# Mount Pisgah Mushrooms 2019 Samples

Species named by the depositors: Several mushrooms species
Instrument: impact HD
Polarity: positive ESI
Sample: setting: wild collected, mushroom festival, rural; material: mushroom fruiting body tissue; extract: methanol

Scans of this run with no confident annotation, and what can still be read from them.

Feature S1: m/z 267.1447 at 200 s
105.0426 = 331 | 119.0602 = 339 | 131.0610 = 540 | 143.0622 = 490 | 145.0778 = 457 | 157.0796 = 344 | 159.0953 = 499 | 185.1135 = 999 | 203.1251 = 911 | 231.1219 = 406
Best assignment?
Precursor loses 2 H2O to 231.1219. By mass alone: 119.0602 C7H7N2+.

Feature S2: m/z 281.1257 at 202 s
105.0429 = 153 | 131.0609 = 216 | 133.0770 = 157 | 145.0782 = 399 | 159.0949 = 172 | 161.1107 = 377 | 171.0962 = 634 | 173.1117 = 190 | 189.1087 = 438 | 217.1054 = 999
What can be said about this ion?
By mass alone: 131.0609 C8H7N2+.

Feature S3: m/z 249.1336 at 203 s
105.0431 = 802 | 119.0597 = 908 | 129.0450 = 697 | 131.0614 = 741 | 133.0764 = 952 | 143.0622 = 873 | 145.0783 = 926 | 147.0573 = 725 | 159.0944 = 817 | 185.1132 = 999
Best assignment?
By mass alone: 133.0764 C8H9N2+, 129.0450 C8H5N2+, 119.0597 C7H7N2+.

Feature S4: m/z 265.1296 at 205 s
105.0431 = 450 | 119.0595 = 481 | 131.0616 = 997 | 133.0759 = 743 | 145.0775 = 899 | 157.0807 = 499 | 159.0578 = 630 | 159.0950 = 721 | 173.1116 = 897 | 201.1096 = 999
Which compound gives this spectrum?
Tentative composition C12H17N4O3+. This scan alone may not settle the call. Much of the strong signal is not assigned to this ion.

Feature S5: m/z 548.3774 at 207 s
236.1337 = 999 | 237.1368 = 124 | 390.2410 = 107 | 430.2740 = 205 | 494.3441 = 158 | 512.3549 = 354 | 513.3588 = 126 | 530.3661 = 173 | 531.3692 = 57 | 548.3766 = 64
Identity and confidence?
Precursor loses H2O to 530.3661, 2 H2O to 512.3549, 3 H2O to 494.3441.

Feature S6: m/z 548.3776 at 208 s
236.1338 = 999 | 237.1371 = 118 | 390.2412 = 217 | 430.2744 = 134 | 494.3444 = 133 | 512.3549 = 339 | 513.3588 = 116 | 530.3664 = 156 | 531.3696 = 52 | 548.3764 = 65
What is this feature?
Precursor loses H2O to 530.3664, 2 H2O to 512.3549, 3 H2O to 494.3444.

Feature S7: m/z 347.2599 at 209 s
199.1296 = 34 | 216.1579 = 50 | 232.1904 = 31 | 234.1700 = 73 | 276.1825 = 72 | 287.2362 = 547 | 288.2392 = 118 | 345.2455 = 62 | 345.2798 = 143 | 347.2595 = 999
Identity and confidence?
Tentative composition C22H35O3+.
Peak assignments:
m/z 287.2362 C20H31O+
m/z 347.2595 precursor

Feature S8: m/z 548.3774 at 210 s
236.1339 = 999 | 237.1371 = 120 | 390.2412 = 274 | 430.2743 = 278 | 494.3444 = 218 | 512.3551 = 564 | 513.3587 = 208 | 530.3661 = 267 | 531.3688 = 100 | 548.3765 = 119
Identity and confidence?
Precursor loses H2O to 530.3661, 2 H2O to 512.3551, 3 H2O to 494.3444.

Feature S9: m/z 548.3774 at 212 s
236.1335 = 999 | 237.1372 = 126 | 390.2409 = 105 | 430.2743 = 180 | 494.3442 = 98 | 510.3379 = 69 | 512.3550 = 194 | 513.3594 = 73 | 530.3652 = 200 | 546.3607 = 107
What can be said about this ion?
Precursor loses H2O to 530.3652, 2 H2O to 512.3550.

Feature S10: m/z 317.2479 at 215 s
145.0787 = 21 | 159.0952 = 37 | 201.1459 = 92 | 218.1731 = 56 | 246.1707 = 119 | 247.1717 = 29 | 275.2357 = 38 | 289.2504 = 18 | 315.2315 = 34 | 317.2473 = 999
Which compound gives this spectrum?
Precursor loses C2H2O to 275.2357.

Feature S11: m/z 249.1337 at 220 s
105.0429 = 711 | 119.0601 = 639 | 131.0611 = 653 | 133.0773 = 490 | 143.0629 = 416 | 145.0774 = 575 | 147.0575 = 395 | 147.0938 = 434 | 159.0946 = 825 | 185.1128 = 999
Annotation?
By mass alone: 119.0601 C7H7N2+.

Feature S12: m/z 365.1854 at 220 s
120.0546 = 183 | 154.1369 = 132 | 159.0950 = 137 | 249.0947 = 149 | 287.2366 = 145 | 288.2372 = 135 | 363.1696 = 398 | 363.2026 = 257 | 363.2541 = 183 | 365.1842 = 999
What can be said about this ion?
No confident match or formula.

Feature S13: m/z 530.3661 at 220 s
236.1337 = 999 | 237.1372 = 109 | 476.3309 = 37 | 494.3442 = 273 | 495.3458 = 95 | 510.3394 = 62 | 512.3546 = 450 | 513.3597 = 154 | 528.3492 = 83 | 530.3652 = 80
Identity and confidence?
Precursor loses H2O to 512.3546, 2 H2O to 494.3442.

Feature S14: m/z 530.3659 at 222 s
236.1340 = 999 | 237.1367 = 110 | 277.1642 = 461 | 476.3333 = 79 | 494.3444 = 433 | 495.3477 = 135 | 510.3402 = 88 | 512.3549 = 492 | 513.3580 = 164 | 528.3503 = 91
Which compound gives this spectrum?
Precursor loses H2O to 512.3549, 2 H2O to 494.3444.

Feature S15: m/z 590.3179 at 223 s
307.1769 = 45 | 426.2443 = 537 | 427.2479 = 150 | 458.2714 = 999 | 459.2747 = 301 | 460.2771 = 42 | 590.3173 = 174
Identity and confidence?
Tentative formulas, best first: C28H48NO12+ (92% of fragment height).

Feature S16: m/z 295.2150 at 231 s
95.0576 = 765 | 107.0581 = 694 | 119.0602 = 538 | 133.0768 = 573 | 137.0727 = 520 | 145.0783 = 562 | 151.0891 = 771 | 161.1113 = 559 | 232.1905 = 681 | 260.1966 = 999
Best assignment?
By mass alone: 119.0602 C7H7N2+.

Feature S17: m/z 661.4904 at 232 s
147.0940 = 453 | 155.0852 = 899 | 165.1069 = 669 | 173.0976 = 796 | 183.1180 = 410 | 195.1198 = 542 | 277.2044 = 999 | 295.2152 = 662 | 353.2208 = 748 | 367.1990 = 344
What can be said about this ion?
By mass alone: 155.0852 C12H11+.

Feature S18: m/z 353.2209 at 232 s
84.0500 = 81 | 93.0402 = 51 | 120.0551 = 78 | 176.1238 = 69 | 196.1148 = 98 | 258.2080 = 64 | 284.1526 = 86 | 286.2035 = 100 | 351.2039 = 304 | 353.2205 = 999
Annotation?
Tentative composition C20H30N2NaO2+. This scan alone may not settle the call.

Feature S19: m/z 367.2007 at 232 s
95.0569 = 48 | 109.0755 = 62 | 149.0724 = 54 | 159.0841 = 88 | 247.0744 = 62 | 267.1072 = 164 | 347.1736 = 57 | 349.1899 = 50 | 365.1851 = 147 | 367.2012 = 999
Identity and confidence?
Precursor loses H2O to 349.1899. By mass alone: 109.0755 C6H9N2+.

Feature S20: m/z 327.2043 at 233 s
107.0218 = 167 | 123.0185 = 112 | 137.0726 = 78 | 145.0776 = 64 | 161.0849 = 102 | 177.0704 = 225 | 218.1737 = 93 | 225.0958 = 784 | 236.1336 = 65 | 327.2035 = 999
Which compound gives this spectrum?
By mass alone: 123.0185 C5H3N2O2+.

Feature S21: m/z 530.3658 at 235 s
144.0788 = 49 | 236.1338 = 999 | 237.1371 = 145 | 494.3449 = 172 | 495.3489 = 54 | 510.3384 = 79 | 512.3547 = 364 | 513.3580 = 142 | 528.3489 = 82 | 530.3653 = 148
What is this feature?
Precursor loses H2O to 512.3547, 2 H2O to 494.3449.

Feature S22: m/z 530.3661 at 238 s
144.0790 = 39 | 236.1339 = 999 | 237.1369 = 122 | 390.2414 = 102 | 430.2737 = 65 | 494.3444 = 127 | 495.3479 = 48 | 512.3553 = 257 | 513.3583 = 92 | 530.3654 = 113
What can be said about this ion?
Precursor loses H2O to 512.3553, 2 H2O to 494.3444.

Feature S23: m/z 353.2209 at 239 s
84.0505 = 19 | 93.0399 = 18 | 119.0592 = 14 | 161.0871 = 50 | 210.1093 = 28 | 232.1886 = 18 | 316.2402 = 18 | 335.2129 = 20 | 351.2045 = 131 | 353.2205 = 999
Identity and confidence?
Tentative composition C20H30N2NaO2+. This scan alone may not settle the call.

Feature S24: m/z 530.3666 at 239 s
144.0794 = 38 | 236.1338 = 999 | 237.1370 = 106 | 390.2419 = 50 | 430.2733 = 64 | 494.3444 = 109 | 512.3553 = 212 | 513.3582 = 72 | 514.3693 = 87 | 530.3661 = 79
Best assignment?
Precursor loses H2O to 512.3553, 2 H2O to 494.3444.

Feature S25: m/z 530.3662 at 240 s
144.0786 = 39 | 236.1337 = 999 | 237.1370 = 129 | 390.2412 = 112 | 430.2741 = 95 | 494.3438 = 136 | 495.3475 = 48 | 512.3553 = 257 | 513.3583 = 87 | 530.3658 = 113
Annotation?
Precursor loses H2O to 512.3553, 2 H2O to 494.3438.

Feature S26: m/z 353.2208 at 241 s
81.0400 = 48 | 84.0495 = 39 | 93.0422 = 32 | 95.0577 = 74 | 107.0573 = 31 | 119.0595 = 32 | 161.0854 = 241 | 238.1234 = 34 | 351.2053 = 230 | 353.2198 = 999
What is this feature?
Tentative composition C20H30N2NaO2+. This scan alone may not settle the call.

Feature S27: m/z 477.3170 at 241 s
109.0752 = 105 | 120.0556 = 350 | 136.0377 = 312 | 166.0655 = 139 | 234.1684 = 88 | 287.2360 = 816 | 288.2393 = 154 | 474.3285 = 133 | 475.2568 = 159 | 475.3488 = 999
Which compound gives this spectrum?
By mass alone: 120.0556 C6H6N3+, 109.0752 C6H9N2+.

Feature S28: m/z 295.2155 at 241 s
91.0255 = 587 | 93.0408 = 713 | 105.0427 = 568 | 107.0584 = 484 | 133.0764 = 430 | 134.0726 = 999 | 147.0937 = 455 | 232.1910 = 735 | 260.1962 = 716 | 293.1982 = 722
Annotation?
By mass alone: 133.0764 C8H9N2+.

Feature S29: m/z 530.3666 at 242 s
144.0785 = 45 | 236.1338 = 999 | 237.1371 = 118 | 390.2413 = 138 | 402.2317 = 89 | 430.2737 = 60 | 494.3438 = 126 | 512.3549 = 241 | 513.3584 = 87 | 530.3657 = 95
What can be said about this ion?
Precursor loses H2O to 512.3549, 2 H2O to 494.3438.

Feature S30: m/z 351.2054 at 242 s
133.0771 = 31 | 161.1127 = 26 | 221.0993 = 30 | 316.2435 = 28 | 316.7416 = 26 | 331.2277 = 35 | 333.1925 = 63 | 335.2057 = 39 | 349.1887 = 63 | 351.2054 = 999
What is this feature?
Not annotated.

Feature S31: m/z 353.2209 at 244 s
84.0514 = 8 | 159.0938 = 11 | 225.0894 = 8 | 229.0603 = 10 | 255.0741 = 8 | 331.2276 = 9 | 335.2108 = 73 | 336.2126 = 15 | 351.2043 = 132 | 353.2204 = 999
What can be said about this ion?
Tentative composition C20H30N2NaO2+. This scan alone may not settle the call.

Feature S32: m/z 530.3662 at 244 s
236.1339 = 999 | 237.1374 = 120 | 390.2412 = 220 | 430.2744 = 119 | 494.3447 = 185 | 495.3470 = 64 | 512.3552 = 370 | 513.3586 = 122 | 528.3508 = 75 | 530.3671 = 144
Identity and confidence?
Precursor loses H2O to 512.3552, 2 H2O to 494.3447.

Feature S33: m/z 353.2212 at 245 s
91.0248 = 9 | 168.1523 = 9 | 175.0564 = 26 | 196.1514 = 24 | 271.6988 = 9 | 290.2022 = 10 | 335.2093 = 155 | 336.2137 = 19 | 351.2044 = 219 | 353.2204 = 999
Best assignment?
Tentative composition C20H30N2NaO2+. This scan alone may not settle the call.

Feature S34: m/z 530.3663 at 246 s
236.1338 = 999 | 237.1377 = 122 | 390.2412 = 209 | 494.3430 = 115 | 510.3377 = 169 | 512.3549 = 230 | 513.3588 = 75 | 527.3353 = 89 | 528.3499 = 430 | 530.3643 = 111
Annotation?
Precursor loses H2O to 512.3549, 2 H2O to 494.3430.
